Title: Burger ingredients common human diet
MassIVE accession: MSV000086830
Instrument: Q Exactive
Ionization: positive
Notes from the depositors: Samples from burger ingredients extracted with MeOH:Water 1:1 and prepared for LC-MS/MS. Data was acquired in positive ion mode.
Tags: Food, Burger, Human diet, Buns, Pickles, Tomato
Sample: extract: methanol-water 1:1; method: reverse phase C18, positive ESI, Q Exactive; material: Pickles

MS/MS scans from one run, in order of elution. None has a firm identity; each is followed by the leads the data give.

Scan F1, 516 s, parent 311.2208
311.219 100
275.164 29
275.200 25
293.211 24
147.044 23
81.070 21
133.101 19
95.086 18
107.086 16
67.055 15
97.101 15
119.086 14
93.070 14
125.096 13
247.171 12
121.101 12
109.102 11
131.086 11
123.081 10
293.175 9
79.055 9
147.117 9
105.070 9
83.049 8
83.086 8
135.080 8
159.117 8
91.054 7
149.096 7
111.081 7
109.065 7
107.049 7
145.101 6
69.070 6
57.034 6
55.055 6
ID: Neutral losses: H2O to 293.211, 2 H2O to 275.200. By mass alone: 147.117 C11H15+, 125.096 C8H13O+, 123.081 C8H11O+, 119.086 C9H11+, 111.081 C7H11O+, 109.102 C8H13+, 109.065 C7H9O+, 107.086 C8H11+, 107.049 C7H7O+, 105.070 C8H9+, 97.101 C7H13+, 95.086 C7H11+, 93.070 C7H9+, 91.054 C7H7+, 83.086 C6H11+, 83.049 C5H7O+, 81.070 C6H9+, 79.055 C6H7+, 69.070 C5H9+, 67.055 C5H7+, 57.034 C3H5O+, 55.055 C4H7+.

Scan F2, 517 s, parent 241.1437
81.070 100 C6H9+
81.034 86 C5H5O+
187.112 74 C13H15O+ loss of 3 H2O
159.117 66 C12H15+ loss of CH6O4
107.049 64 C7H7O+
135.117 64
123.081 62 C8H11O+
95.086 56 C7H11+
177.128 56 C12H17O+ loss of CH2O2 + H2O
223.133 51 C13H19O3+ loss of H2O
93.070 47 C7H9+
67.055 45 C5H7+
145.065 44 C10H9O+ loss of C3H12O3
195.139 39 C12H19O2+ loss of CH2O2
149.133 37 C11H17+ loss of C2H4O4
169.102 31 C13H13+ loss of H8O4
205.122 30 C13H17O2+ loss of 2 H2O
241.144 29 C13H21O4+ precursor
95.049 28 C6H7O+
121.065 27 C8H9O+
107.086 21 C8H11+
79.054 20 C6H7+
105.070 20 C8H9+
131.086 19 C10H11+
133.101 19
83.049 18 C5H7O+
91.054 17 C7H7+
117.070 16 C9H9+
53.039 16 C4H5+
111.081 15 C7H11O+
145.101 14 C11H13+ loss of C2H8O4
97.065 14 C6H9O+
141.070 13 C11H9+
109.065 13 C7H9O+
223.168 13
119.086 12 C9H11+
ID: Tentatively the lipid FA 13:3;O2 (C13H20O4, [M+H]+).

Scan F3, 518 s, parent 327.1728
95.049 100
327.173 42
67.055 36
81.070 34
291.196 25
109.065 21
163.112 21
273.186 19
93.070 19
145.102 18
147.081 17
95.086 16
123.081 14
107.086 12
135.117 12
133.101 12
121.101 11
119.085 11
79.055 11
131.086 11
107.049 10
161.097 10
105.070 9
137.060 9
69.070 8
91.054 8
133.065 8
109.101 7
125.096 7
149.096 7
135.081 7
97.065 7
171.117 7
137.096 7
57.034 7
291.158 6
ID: Formula candidates: C17H28O4P+, score 0.52. The first would be C17H27O4P as [M+H]+. Under C17H28O4P+: fragment formulas: 171.117 C13H15+, 163.112 C11H15O+, 161.097 C11H13O+, 149.096 C10H13O+, 147.081 C10H11O+, 145.102 C11H13+, 137.096 C9H13O+, 135.081 C9H11O+, 133.065 C9H9O+, 131.086 C10H11+, 125.096 C8H13O+, 123.081 C8H11O+, 119.085 C9H11+, 109.101 C8H13+, 109.065 C7H9O+, 107.086 C8H11+, 107.049 C7H7O+, 105.070 C8H9+, 97.065 C6H9O+, 95.086 C7H11+, 95.049 C6H7O+, 93.070 C7H9+, 91.054 C7H7+, 81.070 C6H9+, 79.055 C6H7+, 69.070 C5H9+, 67.055 C5H7+, 57.034 C3H5O+.

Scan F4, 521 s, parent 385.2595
277.217 100 C18H29O2+
81.070 54 C6H9+
295.227 52 C18H31O3+ loss of C3H6O3
67.055 46 C5H7+
71.086 39 C5H11+
93.070 38 C7H9+
95.086 34 C7H11+
121.101 30
125.096 28 C8H13O+
99.080 26 C6H11O+
109.101 26 C8H13+
161.133 24 C12H17+
97.102 24 C7H13+
133.101 23
119.086 23 C9H11+
69.070 22 C5H9+
79.054 21 C6H7+
107.086 20 C8H11+
137.096 20 C9H13O+
139.112 20 C9H15O+
249.222 19 C17H29O+
151.112 19 C10H15O+
83.086 18 C6H11+
105.070 17 C8H9+
149.133 17 C11H17+
135.117 17
55.055 16 C4H7+
189.112 16 C9H17O4+
123.117 15 C9H15+
147.117 15 C11H15+
91.054 13 C7H7+
165.128 12 C11H17O+
173.118 11 C9H17O3+
259.206 11 C18H27O+
349.200 10
179.143 10 C12H19O+
ID: Tentatively the lipid MG 18:3;O2 (C21H36O6, [M+H]+). A better scan would help confirm this.

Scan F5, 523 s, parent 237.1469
237.147 100 C12H22NaO3+ precursor
109.065 23 C7H9O+
95.086 20 C7H11+
121.101 14
172.978 12
213.922 12
185.111 12
109.102 11 C8H13+
81.070 11 C6H9+
67.055 7 C5H7+
119.086 7 C9H11+
154.967 7
107.086 7 C8H11+
219.138 6
176.105 6
93.070 6 C7H9+
135.117 6
133.101 5
163.112 5 C11H15O+ loss of CH7NaO2
149.133 5 C11H17+ loss of CH5NaO3
105.070 4 C8H9+
69.070 4 C5H9+
159.117 4 C12H15+ loss of H7NaO3
219.176 4
201.163 4
79.055 4 C6H7+
97.065 3 C6H9O+
139.076 3 C8H11O2+ loss of C4H11NaO
107.049 3 C7H7O+
183.913 3
123.117 3 C9H15+
184.094 3
131.086 3 C10H11+
173.133 3
95.049 3 C6H7O+
135.081 3 C9H11O+
ID: Ion C12H22NaO3+, likely [M+Na]+ of C12H22O3; structure open. A better scan would help confirm this.

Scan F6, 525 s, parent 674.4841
157.123 100 C9H17O2+
293.211 66 C18H29O3+
311.222 64 C18H31O4+
173.118 33 C9H17O3+
139.112 31 C9H15O+
155.107 26 C9H15O2+
109.101 13 C8H13+
71.086 11 C5H11+
99.081 11 C6H11O+
151.112 10 C10H15O+
275.201 10 C18H27O2+
195.139 6 C12H19O2+
81.070 6 C6H9+
211.133 5 C12H19O3+
95.086 5 C7H11+
175.112 4 C12H15O+
177.128 4 C12H17O+
311.257 4
121.101 4
93.070 4
69.070 4
346.717 3
329.235 3
67.055 3
83.049 3
119.086 3
137.899 3
419.050 3
246.104 3
79.055 3
97.065 3
158.862 3
53.021 2
121.854 2
ID: Ion formula probably C36H68NO10+.

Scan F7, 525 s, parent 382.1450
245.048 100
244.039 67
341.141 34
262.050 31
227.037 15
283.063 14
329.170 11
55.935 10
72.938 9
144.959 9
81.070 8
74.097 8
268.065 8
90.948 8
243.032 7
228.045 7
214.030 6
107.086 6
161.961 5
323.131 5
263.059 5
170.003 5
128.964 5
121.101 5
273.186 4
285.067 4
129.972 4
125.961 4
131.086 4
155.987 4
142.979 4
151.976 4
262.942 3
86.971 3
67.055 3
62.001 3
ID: Probably not a sample metabolite as such: iron adduct ion, FeC18H30O5+.

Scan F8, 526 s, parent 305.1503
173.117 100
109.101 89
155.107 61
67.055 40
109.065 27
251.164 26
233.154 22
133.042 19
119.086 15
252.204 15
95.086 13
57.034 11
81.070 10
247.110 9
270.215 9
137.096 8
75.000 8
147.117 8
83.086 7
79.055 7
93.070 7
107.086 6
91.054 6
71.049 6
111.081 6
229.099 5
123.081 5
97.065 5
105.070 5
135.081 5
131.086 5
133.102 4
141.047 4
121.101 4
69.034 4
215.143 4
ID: By mass alone: 173.117 C9H17O3+, 155.107 C9H15O2+, 147.117 C11H15+, 137.096 C9H13O+, 123.081 C8H11O+, 119.086 C9H11+, 111.081 C7H11O+, 109.101 C8H13+, 109.065 C7H9O+, 107.086 C8H11+, 105.070 C8H9+, 97.065 C6H9O+, 95.086 C7H11+, 93.070 C7H9+, 91.054 C7H7+, 83.086 C6H11+, 81.070 C6H9+, 79.055 C6H7+, 71.049 C4H7O+, 67.055 C5H7+, 57.034 C3H5O+. Formula candidates: C16H21N2O4+, score 0.11.

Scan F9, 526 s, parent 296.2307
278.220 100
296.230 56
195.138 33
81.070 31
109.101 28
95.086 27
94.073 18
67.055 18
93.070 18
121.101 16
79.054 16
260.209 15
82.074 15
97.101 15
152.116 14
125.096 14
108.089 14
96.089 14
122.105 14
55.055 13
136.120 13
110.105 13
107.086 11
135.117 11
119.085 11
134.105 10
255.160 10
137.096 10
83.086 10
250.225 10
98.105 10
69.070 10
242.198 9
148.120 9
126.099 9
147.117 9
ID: Composition C18H31O3+; not identified further. The selected precursor is its M+1 isotope peak.

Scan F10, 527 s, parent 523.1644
217.071 100 C9H13O6+
145.050 94 C6H9O4+
89.060 94 C4H9O2+
145.086 26 C7H13O3+
163.060 22 C6H11O5+
289.092 20 C12H17O8+
117.055 13 C5H9O3+
361.114 13 C15H21O10+
189.076 12 C8H13O5+
135.065 11 C5H11O4+
235.082 11 C9H15O7+
307.103 10 C12H19O9+
73.065 8 C4H9O+
91.039 8 C3H7O3+
261.097 7 C11H17O7+
433.131 2
ID: Ion formula probably C21H31O15+.
Structure candidates for C21H30O15 [M+H]+, most likely first: CC(O)C(=O)OC(C)C(=O)OC(C)C(=O)OC(C)C(=O)OC(C)C(=O)OC(C)C(=O)OC(C)C(=O)O (0.49); something else (0.51)

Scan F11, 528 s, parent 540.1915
217.071 100 C9H13O6+
89.060 92 C4H9O2+
145.050 86 C6H9O4+
145.086 25 C7H13O3+
289.092 18 C12H17O8+
361.113 16 C15H21O10+
163.060 13 C6H11O5+
307.103 12 C12H19O9+
235.082 9 C9H15O7+
189.076 9 C8H13O5+
135.065 9 C5H11O4+
379.123 8 C15H23O11+
117.055 7 C5H9O3+
73.065 6 C4H9O+
433.133 6 C18H25O12+
261.097 6 C11H17O7+
91.039 3
ID: [M+NH4]+ of C21H30O15; best candidate, uncertain: CC(O)C(=O)OC(C)C(=O)OC(C)C(=O)OC(C)C(=O)OC(C)C(=O)OC(C)C(=O)OC(C)C(=O)O. Likely class: Carboxylic acids and derivatives.
Structure candidates for C21H30O15 [M+NH4]+, most likely first: CC(O)C(=O)OC(C)C(=O)OC(C)C(=O)OC(C)C(=O)OC(C)C(=O)OC(C)C(=O)OC(C)C(=O)O (0.67); something else (0.33)

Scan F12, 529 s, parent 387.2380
137.060 100 C8H9O2+
277.180 91 C17H25O3+
351.217 47 C20H31O5+ loss of 2 H2O
295.191 19 C17H27O4+ loss of C3H8O3
231.175 17
111.044 15 C6H7O2+
249.185 15 C16H25O2+
203.180 13 C15H23+
161.096 7 C11H13O+
81.070 6 C6H9+
135.117 6
175.112 6 C12H15O+
147.117 5 C11H15+
213.164 5
221.190 5 C15H25O+
163.112 5 C11H15O+
149.097 4 C10H13O+
179.107 4
125.060 4
95.086 4
121.101 4
137.133 4
133.101 3
165.092 3
149.133 3
241.159 3
161.133 3
119.086 3
109.101 3
175.148 3
135.081 3
193.122 2
151.076 2
69.070 2
ID: Ion C20H35O7+, likely [M+H]+ of C20H34O7; structure open.
Structure candidates for C20H34O7 [M+H]+, most likely first: CC1=C(C)C(O)(CCCCCCCCCCC(=O)OCC(O)CO)OC1=O (in silico) (0.15); something else (0.85)

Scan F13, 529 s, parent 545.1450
401.105 100 C15H22NaO11+
545.146 90 C21H30NaO15+ precursor
473.126 52 C18H26NaO13+ loss of C3H4O2
329.085 49 C12H18NaO9+
145.086 20 C7H13O3+
73.065 15 C4H9O+
257.063 12 C9H14NaO7+
177.055 11 C10H9O3+
515.490 5
121.835 4
68.090 4
ID: [M+Na]+ of C21H30O15; best candidate, uncertain: CC(O)C(=O)OC(C)C(=O)OC(C)C(=O)OC(C)C(=O)OC(C)C(=O)OC(C)C(=O)OC(C)C(=O)O.
Structure candidates for C21H30O15 [M+Na]+, most likely first: CC(O)C(=O)OC(C)C(=O)OC(C)C(=O)OC(C)C(=O)OC(C)C(=O)OC(C)C(=O)OC(C)C(=O)O (0.67); something else (0.33)

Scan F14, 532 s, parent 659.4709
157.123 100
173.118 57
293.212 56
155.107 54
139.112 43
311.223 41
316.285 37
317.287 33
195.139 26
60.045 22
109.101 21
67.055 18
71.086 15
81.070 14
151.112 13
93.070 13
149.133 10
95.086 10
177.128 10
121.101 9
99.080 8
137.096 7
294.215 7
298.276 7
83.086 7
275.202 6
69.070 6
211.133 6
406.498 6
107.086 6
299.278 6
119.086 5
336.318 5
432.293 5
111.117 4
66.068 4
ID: By mass alone: 173.118 C9H17O3+, 157.123 C9H17O2+, 155.107 C9H15O2+, 151.112 C10H15O+, 149.133 C11H17+, 139.112 C9H15O+, 137.096 C9H13O+, 119.086 C9H11+, 109.101 C8H13+, 107.086 C8H11+, 99.080 C6H11O+, 95.086 C7H11+, 93.070 C7H9+, 83.086 C6H11+, 81.070 C6H9+, 71.086 C5H11+, 69.070 C5H9+, 67.055 C5H7+, 60.045 C2H6NO+.

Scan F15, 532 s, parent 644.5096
316.285 100 C18H38NO3+
60.045 41 C2H6NO+
298.274 11 C18H36NO2+
280.264 10 C18H34NO+
95.086 4
81.070 3
67.055 2
ID: Ion formula probably C36H70NO8+.

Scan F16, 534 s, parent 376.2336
113.060 100 C6H9O2+
341.139 36
376.234 28 C18H34NO7+ precursor
299.128 25
267.101 23
235.075 7
295.227 6
225.185 6 C14H25O2+
313.240 4
271.097 4
309.112 4
277.216 3
95.086 3
81.070 3
109.101 3
258.089 3
121.101 2
71.050 2
107.086 2
139.112 2
74.097 2
105.070 2
69.034 2
92.074 2
ID: Ion formula probably C18H34NO7+. This spectrum alone may not be enough to confirm it.
